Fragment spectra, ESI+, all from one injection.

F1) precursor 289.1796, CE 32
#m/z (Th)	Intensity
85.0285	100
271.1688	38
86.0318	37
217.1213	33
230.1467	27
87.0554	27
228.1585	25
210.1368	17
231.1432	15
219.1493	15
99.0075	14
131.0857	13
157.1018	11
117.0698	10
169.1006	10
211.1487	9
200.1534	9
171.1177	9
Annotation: Tentative composition C18H25O3+. The spectrum may be mixed. Elutes at 522 s.

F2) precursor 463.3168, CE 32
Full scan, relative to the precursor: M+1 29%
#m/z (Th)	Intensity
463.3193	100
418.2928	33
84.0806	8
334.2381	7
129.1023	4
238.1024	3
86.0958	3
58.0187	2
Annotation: By mass alone: 129.1023 C6H13N2O+, 84.0806 C5H10N+. Possible markers: 84.0806 (lysine or pipecolate immonium). Formula: undetermined. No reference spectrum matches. Elutes at 523 s.

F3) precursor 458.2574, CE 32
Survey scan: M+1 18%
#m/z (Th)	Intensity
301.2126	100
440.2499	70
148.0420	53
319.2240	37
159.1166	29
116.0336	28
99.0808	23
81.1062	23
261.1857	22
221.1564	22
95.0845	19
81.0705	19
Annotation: By mass alone: 159.1166 C12H15+, 99.0808 C6H11O+, 81.0705 C6H9+. Formula: undetermined. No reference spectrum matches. Elutes at 523 s.

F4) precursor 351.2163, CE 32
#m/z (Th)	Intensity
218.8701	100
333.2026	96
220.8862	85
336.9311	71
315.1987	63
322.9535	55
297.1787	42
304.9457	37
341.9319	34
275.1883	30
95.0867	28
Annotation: Composition C20H31O5+; not identified further. This scan alone may not settle the call. Some main peaks are unassigned, so the spectrum may be mixed. The spectrum may be mixed. Elutes at 523 s.

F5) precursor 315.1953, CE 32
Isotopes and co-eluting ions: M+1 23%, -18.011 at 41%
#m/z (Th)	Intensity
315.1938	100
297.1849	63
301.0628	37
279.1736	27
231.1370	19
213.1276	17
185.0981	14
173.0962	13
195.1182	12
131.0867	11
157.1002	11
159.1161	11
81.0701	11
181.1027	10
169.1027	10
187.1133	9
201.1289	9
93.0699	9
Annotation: Neutral losses: H2O to 297.1849, 2 H2O to 279.1736. By mass alone: 93.0699 C7H9+, 81.0701 C6H9+. Formula: undetermined. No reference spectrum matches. Elutes at 523 s.

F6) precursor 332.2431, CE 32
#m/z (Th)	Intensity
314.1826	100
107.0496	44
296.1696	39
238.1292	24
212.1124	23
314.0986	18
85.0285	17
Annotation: Composition C17H34NO5+; not identified further. This scan alone may not settle the call. Elutes at 523 s.

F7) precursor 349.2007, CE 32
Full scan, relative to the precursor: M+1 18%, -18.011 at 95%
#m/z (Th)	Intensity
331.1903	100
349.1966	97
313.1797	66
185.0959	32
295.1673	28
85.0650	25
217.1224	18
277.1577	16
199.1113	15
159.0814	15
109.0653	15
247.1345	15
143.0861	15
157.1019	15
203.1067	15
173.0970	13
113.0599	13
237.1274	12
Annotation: Neutral losses: H2O to 331.1903, 2 H2O to 313.1797. By mass alone: 143.0861 C11H11+, 113.0599 C6H9O2+, 109.0653 C7H9O+, 85.0650 C5H9O+. Formula: undetermined. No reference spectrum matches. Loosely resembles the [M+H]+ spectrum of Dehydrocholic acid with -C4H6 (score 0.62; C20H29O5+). Elutes at 524 s.

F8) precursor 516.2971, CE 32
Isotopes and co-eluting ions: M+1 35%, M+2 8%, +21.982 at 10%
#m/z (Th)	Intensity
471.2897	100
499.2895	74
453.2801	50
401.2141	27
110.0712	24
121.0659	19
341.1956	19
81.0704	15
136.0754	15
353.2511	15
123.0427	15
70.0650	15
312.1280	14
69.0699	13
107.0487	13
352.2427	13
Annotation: Composition C29H42NO7+; not identified further. This scan alone may not settle the call. Elutes at 524 s.

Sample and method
Species: Homo sapiens
Instrument: Thermo Q Exactive HF-X Orbitrap
Material: seminal plasma
Clinical group: normal semen quality
Birth outcome: Not-live birth
Run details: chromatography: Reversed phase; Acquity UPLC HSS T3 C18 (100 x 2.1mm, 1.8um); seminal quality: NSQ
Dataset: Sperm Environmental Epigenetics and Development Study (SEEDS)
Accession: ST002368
